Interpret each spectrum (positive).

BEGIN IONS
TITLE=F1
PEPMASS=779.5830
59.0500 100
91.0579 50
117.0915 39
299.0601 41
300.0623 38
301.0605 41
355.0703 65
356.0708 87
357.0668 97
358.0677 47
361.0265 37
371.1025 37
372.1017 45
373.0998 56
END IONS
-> Fragments with one fitting formula: 117.0915 C6H13O2+. RT = 12.9 min

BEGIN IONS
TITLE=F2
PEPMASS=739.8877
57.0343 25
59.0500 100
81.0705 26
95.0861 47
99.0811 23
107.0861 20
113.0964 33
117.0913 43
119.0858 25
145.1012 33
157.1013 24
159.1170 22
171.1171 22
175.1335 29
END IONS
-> Fragments with one fitting formula: 171.1171 C13H15+, 119.0858 C9H11+, 117.0913 C6H13O2+, 113.0964 C7H13O+, 107.0861 C8H11+, 99.0811 C6H11O+, 95.0861 C7H11+, 81.0705 C6H9+. RT = 12.9 min

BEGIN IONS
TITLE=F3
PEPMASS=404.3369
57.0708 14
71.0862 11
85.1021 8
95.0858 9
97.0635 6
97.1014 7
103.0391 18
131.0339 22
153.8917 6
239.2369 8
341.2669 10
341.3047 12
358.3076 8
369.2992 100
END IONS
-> Fragments with one fitting formula: 103.0391 C4H7O3+, 97.1014 C7H13+, 95.0858 C7H11+, 85.1021 C6H13+, 71.0862 C5H11+. RT = 12.8 min

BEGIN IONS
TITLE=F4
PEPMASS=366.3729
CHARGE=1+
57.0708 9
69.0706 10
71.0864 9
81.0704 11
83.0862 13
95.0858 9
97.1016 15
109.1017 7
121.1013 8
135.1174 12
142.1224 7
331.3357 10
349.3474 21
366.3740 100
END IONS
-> Ion C24H48NO+, likely [M+H]+ of C24H47NO; structure open. A better scan would help confirm this. (p = 0.88). RT = 12.7 min.
Peak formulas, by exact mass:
57.0708: C4H9+
69.0706: C5H9+
71.0864: C5H11+
81.0704: C6H9+
83.0862: C6H11+
95.0858: C7H11+
97.1016: C7H13+
109.1017: C8H13+
121.1013: C9H13+
135.1174: C10H15+
142.1224: C8H16NO+
349.3474: C24H45O+ (loss of NH3)
366.3740: C24H48NO+ precursor

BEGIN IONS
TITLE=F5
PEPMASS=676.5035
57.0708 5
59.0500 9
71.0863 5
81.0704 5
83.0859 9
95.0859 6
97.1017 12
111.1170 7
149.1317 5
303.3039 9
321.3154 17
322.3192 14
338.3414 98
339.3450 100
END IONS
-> Fragments with one fitting formula: 111.1170 C8H15+, 97.1017 C7H13+, 95.0859 C7H11+, 83.0859 C6H11+, 81.0704 C6H9+, 71.0863 C5H11+, 59.0500 C3H7O+. RT = 12.3 min

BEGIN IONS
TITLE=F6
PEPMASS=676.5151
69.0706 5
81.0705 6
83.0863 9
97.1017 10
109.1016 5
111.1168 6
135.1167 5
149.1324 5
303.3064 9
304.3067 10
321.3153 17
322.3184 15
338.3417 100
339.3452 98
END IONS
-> Fragments with one fitting formula: 111.1168 C8H15+, 97.1017 C7H13+, 83.0863 C6H11+, 81.0705 C6H9+, 69.0706 C5H9+. RT = 12.8 min

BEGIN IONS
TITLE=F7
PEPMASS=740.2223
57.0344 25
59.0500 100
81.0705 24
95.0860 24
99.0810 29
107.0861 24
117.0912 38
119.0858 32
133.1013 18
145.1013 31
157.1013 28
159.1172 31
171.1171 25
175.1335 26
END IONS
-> Fragments with one fitting formula: 171.1171 C13H15+, 159.1172 C12H15+, 133.1013 C10H13+, 119.0858 C9H11+, 117.0912 C6H13O2+, 107.0861 C8H11+, 99.0810 C6H11O+, 95.0860 C7H11+, 81.0705 C6H9+. RT = 12.9 min

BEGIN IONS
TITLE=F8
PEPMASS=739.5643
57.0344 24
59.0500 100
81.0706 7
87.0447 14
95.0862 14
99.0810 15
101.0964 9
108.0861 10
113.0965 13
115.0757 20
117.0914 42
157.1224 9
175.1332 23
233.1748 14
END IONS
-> Fragments with one fitting formula: 117.0914 C6H13O2+, 115.0757 C6H11O2+, 113.0965 C7H13O+, 101.0964 C6H13O+, 99.0810 C6H11O+, 95.0862 C7H11+, 87.0447 C4H7O2+, 81.0706 C6H9+. RT = 12.5 min

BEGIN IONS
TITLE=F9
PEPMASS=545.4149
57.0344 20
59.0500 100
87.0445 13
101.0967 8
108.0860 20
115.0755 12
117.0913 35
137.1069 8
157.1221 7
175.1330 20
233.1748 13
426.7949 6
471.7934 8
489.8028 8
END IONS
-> Fragments with one fitting formula: 117.0913 C6H13O2+, 115.0755 C6H11O2+, 101.0967 C6H13O+, 87.0445 C4H7O2+. RT = 12.3 min

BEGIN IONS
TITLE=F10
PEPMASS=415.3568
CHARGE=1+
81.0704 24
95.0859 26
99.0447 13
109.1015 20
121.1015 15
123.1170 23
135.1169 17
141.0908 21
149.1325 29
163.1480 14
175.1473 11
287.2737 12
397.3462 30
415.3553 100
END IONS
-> Fragments with one fitting formula: 135.1169 C10H15+, 123.1170 C9H15+, 121.1015 C9H13+, 109.1015 C8H13+, 99.0447 C5H7O2+, 95.0859 C7H11+, 81.0704 C6H9+. RT = 12.7 min

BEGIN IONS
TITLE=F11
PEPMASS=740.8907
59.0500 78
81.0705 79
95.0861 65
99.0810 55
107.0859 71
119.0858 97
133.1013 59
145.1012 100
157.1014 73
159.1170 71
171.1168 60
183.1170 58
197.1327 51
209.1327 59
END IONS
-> Fragments with one fitting formula: 157.1014 C12H13+, 133.1013 C10H13+, 119.0858 C9H11+, 107.0859 C8H11+, 99.0810 C6H11O+, 95.0861 C7H11+, 81.0705 C6H9+. RT = 12.9 min

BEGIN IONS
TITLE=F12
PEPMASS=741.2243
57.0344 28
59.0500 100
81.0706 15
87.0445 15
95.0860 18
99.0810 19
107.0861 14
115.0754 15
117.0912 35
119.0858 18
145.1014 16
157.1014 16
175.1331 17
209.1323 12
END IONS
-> Fragments with one fitting formula: 157.1014 C12H13+, 145.1014 C11H13+, 119.0858 C9H11+, 117.0912 C6H13O2+, 115.0754 C6H11O2+, 107.0861 C8H11+, 99.0810 C6H11O+, 95.0860 C7H11+, 87.0445 C4H7O2+, 81.0706 C6H9+. RT = 12.6 min

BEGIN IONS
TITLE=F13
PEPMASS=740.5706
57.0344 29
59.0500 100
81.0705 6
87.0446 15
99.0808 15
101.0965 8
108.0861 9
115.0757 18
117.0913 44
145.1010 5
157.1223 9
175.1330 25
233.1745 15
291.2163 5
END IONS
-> Fragments with one fitting formula: 117.0913 C6H13O2+, 115.0757 C6H11O2+, 101.0965 C6H13O+, 99.0808 C6H11O+, 87.0446 C4H7O2+, 81.0705 C6H9+. RT = 12.8 min

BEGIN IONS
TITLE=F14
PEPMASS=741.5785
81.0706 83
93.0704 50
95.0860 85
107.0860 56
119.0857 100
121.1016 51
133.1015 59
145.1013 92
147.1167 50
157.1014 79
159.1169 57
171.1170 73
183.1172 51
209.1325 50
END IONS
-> Fragments with one fitting formula: 145.1013 C11H13+, 133.1015 C10H13+, 121.1016 C9H13+, 119.0857 C9H11+, 107.0860 C8H11+, 95.0860 C7H11+, 93.0704 C7H9+, 81.0706 C6H9+. RT = 12.9 min

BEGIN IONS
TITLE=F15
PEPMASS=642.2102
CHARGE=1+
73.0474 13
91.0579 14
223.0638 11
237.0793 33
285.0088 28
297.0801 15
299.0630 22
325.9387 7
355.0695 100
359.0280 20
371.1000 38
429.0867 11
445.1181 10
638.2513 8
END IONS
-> Reads as siloxane background ion. (p = 0.95). RT = 12.3 min

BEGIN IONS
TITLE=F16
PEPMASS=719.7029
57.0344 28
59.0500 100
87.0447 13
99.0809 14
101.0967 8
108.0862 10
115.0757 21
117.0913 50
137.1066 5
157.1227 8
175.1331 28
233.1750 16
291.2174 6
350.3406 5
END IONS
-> Fragments with one fitting formula: 157.1227 C9H17O2+, 117.0913 C6H13O2+, 115.0757 C6H11O2+, 101.0967 C6H13O+, 99.0809 C6H11O+, 87.0447 C4H7O2+. RT = 12.5 min

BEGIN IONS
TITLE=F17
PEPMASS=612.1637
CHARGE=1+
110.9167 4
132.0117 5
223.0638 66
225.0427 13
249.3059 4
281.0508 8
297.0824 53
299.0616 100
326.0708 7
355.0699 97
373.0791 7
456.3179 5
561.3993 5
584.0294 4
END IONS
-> Reads as siloxane background ion. (p = 0.95). RT = 12.5 min

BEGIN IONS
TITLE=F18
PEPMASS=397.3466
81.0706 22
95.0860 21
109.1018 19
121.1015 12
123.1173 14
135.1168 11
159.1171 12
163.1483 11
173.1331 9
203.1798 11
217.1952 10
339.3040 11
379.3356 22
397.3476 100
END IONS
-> Ion formula C28H45O+; adduct and structure open. (p = 1.00). RT = 12.8 min.
Structure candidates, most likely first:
ergosta-5,7,24(28)-trien-3beta-ol, C=C(CCC(C)C1CCC2C3=CC=C4CC(O)CCC4(C)C3CCC21C)C(C)C as [M+H]+ 0.13
CC(=O)CCC=C(C)CCC=C(C)CCC=C(C)CCC=C(C)CCC=C(C)CO as [M+H-H2O]+ 0.04
none of these 0.83
Peak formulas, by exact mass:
81.0706: C6H9+
95.0860: C7H11+
109.1018: C8H13+
121.1015: C9H13+
123.1173: C9H15+
135.1168: C10H15+
159.1171: C12H15+
163.1483: C12H19+
173.1331: C13H17+
203.1798: C15H23+
217.1952: C16H25+
397.3476: C28H45O+ precursor

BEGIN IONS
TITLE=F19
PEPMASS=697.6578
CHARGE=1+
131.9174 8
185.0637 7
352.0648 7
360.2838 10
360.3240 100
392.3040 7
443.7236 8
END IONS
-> Ion formula probably C44H86N2NaO2+. This ion alone may not settle the call. RT = 12.7 min

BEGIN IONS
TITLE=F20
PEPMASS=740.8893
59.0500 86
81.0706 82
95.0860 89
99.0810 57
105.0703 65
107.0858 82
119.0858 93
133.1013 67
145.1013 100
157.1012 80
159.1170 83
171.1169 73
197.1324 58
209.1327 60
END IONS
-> Fragments with one fitting formula: 133.1013 C10H13+, 119.0858 C9H11+, 107.0858 C8H11+, 105.0703 C8H9+, 99.0810 C6H11O+, 95.0860 C7H11+, 81.0706 C6H9+, 59.0500 C3H7O+. RT = 12.5 min

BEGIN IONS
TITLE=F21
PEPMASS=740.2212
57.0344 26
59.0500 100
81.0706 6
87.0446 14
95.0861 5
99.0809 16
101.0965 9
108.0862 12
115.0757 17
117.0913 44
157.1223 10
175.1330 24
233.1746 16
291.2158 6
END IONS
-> Fragments with one fitting formula: 117.0913 C6H13O2+, 115.0757 C6H11O2+, 101.0965 C6H13O+, 99.0809 C6H11O+, 87.0446 C4H7O2+, 81.0706 C6H9+. RT = 12.6 min

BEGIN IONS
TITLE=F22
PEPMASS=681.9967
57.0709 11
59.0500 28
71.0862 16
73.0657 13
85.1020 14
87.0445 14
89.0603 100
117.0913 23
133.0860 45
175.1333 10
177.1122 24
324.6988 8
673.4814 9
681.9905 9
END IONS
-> Fragments with one fitting formula: 117.0913 C6H13O2+, 89.0603 C4H9O2+, 87.0445 C4H7O2+, 85.1020 C6H13+, 73.0657 C4H9O+, 71.0862 C5H11+. Often a marker: 89.0603 (polyethylene glycol unit); isomers are possible. RT = 12.6 min

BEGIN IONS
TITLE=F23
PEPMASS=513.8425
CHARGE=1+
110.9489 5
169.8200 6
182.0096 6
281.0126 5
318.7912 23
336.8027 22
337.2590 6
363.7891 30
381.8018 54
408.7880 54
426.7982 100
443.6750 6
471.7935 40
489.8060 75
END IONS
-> Reads as inorganic or metal-containing ion. (p = 0.80). RT = 12.4 min

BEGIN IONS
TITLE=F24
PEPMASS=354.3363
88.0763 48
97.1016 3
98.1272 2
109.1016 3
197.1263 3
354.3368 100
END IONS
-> Ion C22H44NO2+, likely [M+H]+ of C22H43NO2; structure open. (p = 0.72). RT = 12.9 min.
Peak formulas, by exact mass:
88.0763: C4H10NO+
97.1016: C7H13+
109.1016: C8H13+
354.3368: C22H44NO2+ precursor

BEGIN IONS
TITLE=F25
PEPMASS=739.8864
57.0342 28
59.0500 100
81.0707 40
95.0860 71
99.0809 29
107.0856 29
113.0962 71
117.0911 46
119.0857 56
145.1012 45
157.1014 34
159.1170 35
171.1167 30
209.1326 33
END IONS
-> Fragments with one fitting formula: 157.1014 C12H13+, 119.0857 C9H11+, 113.0962 C7H13O+, 107.0856 C8H11+, 99.0809 C6H11O+, 95.0860 C7H11+, 81.0707 C6H9+, 59.0500 C3H7O+, 57.0342 C3H5O+. RT = 12.4 min

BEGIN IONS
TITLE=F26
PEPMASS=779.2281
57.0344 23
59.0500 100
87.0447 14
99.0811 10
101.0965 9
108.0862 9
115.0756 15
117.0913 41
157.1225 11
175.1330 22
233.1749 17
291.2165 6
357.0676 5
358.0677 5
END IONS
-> Fragments with one fitting formula: 117.0913 C6H13O2+, 115.0756 C6H11O2+, 101.0965 C6H13O+, 99.0811 C6H11O+, 87.0447 C4H7O2+. RT = 12.9 min

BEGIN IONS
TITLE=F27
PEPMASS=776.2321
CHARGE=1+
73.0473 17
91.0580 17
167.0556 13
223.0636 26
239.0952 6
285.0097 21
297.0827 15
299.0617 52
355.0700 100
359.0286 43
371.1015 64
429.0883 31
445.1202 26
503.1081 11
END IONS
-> Reads as siloxane background ion. (p = 0.95). RT = 12.9 min

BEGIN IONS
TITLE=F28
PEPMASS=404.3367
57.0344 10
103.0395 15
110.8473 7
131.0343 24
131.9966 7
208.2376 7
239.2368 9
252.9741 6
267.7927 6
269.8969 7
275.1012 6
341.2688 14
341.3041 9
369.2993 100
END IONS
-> Fragments with one fitting formula: 103.0395 C4H7O3+. RT = 12.3 min

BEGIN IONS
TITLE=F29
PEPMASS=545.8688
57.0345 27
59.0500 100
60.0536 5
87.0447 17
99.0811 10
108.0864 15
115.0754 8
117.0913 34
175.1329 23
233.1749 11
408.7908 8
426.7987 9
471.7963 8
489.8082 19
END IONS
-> Precursor loses C4H8 to 489.8082. Fragments with one fitting formula: 117.0913 C6H13O2+, 99.0811 C6H11O+, 87.0447 C4H7O2+. RT = 12.4 min

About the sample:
Organism or sample type: Natronolimnobius innermongolicus
Instrument: Q Exactive
Study design: Intact polar lipids of haloarchaea isolated from hypersaline lakes were profiled by LC-MS/MS. Each species or strain was run once, so the design compares organisms without replicates.
Strain: JCM 12255
Material: archaeal cells, intact polar lipids
Dataset: Lipidome of archaea From Hypersaline Lakes1
